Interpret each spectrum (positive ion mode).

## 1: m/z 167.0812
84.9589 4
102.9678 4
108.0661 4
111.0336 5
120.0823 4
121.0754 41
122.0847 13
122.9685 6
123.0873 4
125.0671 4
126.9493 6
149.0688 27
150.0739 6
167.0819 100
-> Ion formula C8H11N2O2+; adduct and structure open. A better scan would help confirm this. tR 1.4 min.

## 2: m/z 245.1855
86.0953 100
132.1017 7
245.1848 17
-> [M+H]+ of C12H24N2O3; probably H-Ile-Leu-OH, CCC(C)C(N)C(=O)NC(CC(C)C)C(=O)O or a near isomer. Class: Carboxylic acids and derivatives. tR 1.5 min.
Structure candidates for C12H24N2O3 [M+H]+, most likely first: Leucylleucine, CC(C)CC(N)C(=O)NC(CC(C)C)C(=O)O 30%; H-Leu-Ile-OH, CCC(C)C(NC(=O)C(N)CC(C)C)C(=O)O 8%; H-Ile-Leu-OH, CCC(C)C(N)C(=O)NC(CC(C)C)C(=O)O 6%; Isoleucylisoleucine, CCC(C)C(N)C(=O)NC(C(=O)O)C(C)CC 4%; none of these 52%
Peaks: 245.1848 = precursor; 132.1017 = C6H14NO2+; 86.0953 = C5H12N+

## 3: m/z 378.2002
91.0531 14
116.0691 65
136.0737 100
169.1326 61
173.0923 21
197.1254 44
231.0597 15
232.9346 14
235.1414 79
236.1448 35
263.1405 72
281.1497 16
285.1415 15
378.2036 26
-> Ion formula C19H28N3O5+; adduct and structure open. Class: Carboxylic acids and derivatives. A better scan would help confirm this. tR 1.5 min.
Peaks: 378.2036 = precursor; 285.1415 = C13H21N2O5+ (C6H7N lost); 281.1497 = C14H21N2O4+ (C5H7NO lost); 263.1405 = C17H17N3+•; 235.1414 = C13H19N2O2+; 173.0923 = C7H13N2O3+; 169.1326 = C9H17N2O+; 116.0691 = C5H10NO2+; 91.0531 = C7H7+

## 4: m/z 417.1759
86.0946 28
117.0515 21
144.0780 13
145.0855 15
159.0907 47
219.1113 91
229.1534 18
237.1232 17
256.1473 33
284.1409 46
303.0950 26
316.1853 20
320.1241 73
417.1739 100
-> Best ion formula, uncertain: C20H25N4O6+. tR 1.6 min.
Structure candidates for C20H24N4O6 [M+H]+, most likely first: O=C(O)CC(NC(=O)C(Cc1c[nH]c2ccccc12)NC(=O)C1CCCN1)C(=O)O 14%; none of these 86%
Peaks: 417.1739 = precursor; 320.1241 = C15H18N3O5+ (C5H7NO lost); 303.0950 = C15H15N2O5+; 284.1409 = C18H20O3+•; 237.1232 = C12H17N2O3+; 219.1113 = C12H15N2O2+; 159.0907 = C10H11N2+; 145.0855 = C7H13O3+

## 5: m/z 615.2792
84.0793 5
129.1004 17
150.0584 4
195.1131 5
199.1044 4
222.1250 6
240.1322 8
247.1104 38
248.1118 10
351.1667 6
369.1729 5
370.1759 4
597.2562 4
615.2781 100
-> Likely formula C26H42N6O9S ([M+H]+, ion C26H43N6O9S+). Class: Polypeptides. A better scan would help confirm this. tR 1.6 min.
Peaks: 615.2781 = precursor; 240.1322 = C11H18N3O3+; 199.1044 = C4H15N4O5+; 195.1131 = C10H15N2O2+; 150.0584 = C5H12NO2S+; 84.0793 = C5H10N+

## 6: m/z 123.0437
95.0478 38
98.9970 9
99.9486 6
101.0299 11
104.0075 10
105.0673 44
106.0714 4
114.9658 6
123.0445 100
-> Likely formula C7H6O2 ([M+H]+, ion C7H7O2+). tR 1.6 min.

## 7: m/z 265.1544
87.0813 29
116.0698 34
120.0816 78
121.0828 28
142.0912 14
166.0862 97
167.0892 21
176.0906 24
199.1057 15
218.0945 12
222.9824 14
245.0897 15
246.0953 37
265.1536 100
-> Likely formula C14H20N2O3 ([M+H]+, ion C14H21N2O3+). tR 1.8 min.

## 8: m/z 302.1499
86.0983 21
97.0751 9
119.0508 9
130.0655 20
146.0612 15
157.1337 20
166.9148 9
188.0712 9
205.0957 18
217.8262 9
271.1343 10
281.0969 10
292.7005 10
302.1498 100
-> Best ion formula, uncertain: C16H20N3O3+. tR 1.8 min.

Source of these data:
Organism listed for the study: Homo sapiens
Acquired on: maXis
Setting: aerobic
Strain: Streptococcus anginosus F0211
Method: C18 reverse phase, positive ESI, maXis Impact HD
Medium: reinforced clostridial medium
Material: culture supernatant
Extract: SPE, 100% methanol elution
Project: HMP cultures full set
Accession: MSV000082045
